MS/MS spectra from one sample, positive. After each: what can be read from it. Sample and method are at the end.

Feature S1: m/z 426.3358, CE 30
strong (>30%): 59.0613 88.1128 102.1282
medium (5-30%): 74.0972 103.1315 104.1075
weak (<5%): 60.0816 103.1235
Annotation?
Fragments with one fitting formula: 104.1075 C5H14NO+, 102.1282 C6H16N+, 88.1128 C5H14N+. RT 3.8 min.

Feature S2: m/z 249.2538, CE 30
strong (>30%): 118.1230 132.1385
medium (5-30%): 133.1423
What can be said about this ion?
Fragments with one fitting formula: 132.1385 C7H18NO+, 118.1230 C6H16NO+. RT 3.8 min.

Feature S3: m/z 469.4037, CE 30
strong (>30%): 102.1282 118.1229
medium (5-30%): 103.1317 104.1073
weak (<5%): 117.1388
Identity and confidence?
Fragments with one fitting formula: 118.1229 C6H16NO+, 104.1073 C5H14NO+, 102.1282 C6H16N+. RT 3.8 min.

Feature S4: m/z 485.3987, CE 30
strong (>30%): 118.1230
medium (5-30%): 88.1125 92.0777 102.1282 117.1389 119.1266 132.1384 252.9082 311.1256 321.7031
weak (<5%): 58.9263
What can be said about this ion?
Fragments with one fitting formula: 132.1384 C7H18NO+, 118.1230 C6H16NO+, 117.1389 C6H17N2+, 102.1282 C6H16N+, 88.1125 C5H14N+. RT 3.8 min.

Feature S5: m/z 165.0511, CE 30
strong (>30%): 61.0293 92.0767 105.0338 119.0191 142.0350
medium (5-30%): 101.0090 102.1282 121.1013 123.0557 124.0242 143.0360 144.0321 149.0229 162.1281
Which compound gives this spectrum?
Unknown. RT 3.8 min.

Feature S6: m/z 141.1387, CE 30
strong (>30%): 58.0661 [C3H8N+ (C5H9N lost)] 141.1387 [precursor]
medium (5-30%): 56.0504 [C3H6N+ (C5H11N lost)] 72.0816 [C4H10N+ (C4H7N lost)] 84.0815 [C5H10N+ (C3H7N lost)] 102.1282 [C6H16N+ (C2HN lost)] 139.1230
weak (<5%): 57.0708 [C4H9+ (C4H8N2 lost)] 60.0817 [C3H10N+ (C5H7N lost)] 70.0660 [C4H8N+ (C4H9N lost)] 86.0971 [C5H12N+ (C3H5N lost)] 102.0920 116.9722 124.1124 [C8H14N+ (NH3 lost)]
Annotation?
Ion C8H17N2+, likely [M+H]+ of C8H16N2; structure open. RT 3.8 min.

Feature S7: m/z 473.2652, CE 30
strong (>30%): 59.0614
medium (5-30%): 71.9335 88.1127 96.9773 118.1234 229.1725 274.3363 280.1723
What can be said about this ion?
Fragments with one fitting formula: 118.1234 C6H16NO+, 88.1127 C5H14N+. RT 3.8 min.

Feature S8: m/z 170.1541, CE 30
strong (>30%): 71.0864 [C5H11+ (C5H9NO lost)] 72.0816 [C4H10N+ (C6H10O lost)] 86.0971 [C5H12N+ (C5H8O lost)] 100.1126 [C6H14N+ (C4H6O lost)] 111.0921 123.1171 [C9H15+ (CH5NO lost)] 141.1275 [C9H17O+ (CH3N lost)] 170.1540 [precursor]
medium (5-30%): 70.0660 [C4H8N+ (C6H12O lost)] 72.0452 [C3H6NO+ (C7H14 lost)] 83.0862 [C6H11+ (C4H9NO lost)] 84.0815 [C5H10N+ (C5H10O lost)] 89.0716 110.0971 [C7H12N+ (C3H8O lost)]
What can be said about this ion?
Ion C10H20NO+, likely [M+H]+ of C10H19NO; structure open. RT 3.8 min.

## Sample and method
Organism: Homo sapiens
Instrument: Thermo Q Exactive Orbitrap
Material: cultured cells
Strain: mobilized peripheral blood CD34+ cells
This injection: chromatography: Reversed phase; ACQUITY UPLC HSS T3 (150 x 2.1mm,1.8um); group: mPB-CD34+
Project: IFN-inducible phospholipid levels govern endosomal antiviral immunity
